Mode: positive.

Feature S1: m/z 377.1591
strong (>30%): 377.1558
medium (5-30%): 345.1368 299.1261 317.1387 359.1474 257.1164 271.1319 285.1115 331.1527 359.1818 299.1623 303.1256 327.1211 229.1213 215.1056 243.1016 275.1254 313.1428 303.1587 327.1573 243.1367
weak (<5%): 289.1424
The ion is C20H25O7+. Confidence 1.00. Retention time: 6.4 min.
Assigned peaks: 215.1056: C14H15O2+ | 229.1213: C15H17O2+ | 243.1367: C16H19O2+ | 257.1164: C16H17O3+ | 271.1319: C17H19O3+ | 285.1115: C17H17O4+ (loss of C3H8O3) | 289.1424: C17H21O4+ (loss of C3H4O3) | 299.1261: C18H19O4+ (loss of C2H6O3) | 299.1623: C19H23O3+ (loss of CH2O4) | 303.1587: C18H23O4+ (loss of C2H2O3) | 313.1428: C19H21O4+ (loss of CH2O2 + H2O) | 327.1211: C19H19O5+ (loss of CH6O2) | 331.1527: C19H23O5+ (loss of CH2O2) | 359.1474: C20H23O6+ (loss of H2O) | 377.1558: precursor

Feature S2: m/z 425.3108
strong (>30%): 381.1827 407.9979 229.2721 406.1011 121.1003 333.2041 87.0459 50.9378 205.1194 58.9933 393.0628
The ion is C21H45O8+. This scan alone may not settle the call. Retention time: 6.5 min.

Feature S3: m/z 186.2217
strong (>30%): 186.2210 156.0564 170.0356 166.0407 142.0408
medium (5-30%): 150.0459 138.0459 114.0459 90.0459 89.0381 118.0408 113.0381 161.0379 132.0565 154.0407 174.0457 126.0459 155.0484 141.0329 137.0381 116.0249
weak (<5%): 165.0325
No formula scored well. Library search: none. Retention time: 6.5 min.

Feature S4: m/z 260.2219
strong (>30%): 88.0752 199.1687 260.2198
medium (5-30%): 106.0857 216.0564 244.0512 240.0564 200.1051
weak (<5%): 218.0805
Ion C14H30NO3+, likely [M+H]+ of C14H29NO3; structure open. This spectrum alone may not be enough to confirm it. Confidence 0.70. Retention time: 6.6 min.
Assigned peaks: 88.0752: C4H10NO+ | 106.0857: C4H12NO2+ | 199.1687: C12H23O2+ (loss of C2H7NO) | 260.2198: precursor
Ranked candidates for C14H29NO3 [M+H]+: N,N-bis(2-hydroxyethyl)decanamide, CCCCCCCCCC(=O)N(CCO)CCO: 0.30 | 2-(2-hydroxyethylamino)ethyl decanoate, CCCCCCCCCC(=O)OCCNCCO: 0.06 | other: 0.64

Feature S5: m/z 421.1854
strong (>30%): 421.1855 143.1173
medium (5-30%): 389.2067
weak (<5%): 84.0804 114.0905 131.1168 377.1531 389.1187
The ion is C22H29O8+. This scan alone may not settle the call. Retention time: 6.6 min.

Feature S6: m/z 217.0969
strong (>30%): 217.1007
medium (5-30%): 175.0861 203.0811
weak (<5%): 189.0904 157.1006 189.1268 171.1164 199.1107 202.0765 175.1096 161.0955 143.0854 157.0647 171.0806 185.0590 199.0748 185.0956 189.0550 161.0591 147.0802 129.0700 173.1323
Neutral losses: C2H2O to 175.0861. Formula candidates: C12H13N2O2+ 0.65. If C12H13N2O2+: fragments: 203.0811 C11H11N2O2+, 175.0861 C10H11N2O+, 161.0955 C11H13O+, 161.0591 C10H9O2+, 157.0647 C11H9O+, 147.0802 C10H11O+, 143.0854 C11H11+, 129.0700 C10H9+. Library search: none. Retention time: 6.6 min.

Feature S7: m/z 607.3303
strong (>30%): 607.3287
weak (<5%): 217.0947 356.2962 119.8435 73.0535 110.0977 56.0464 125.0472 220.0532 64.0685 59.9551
Tentative composition C27H52NaO13+. This scan alone may not settle the call. Retention time: 6.6 min.

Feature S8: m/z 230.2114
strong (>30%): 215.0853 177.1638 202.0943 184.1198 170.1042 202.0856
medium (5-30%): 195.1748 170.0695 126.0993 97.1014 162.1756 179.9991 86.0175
Tentative composition C13H28NO2+. Retention time: 6.6 min.

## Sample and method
Source given for the study: environmental samples
Instrument: LTQ Orbitrap Elite
Sample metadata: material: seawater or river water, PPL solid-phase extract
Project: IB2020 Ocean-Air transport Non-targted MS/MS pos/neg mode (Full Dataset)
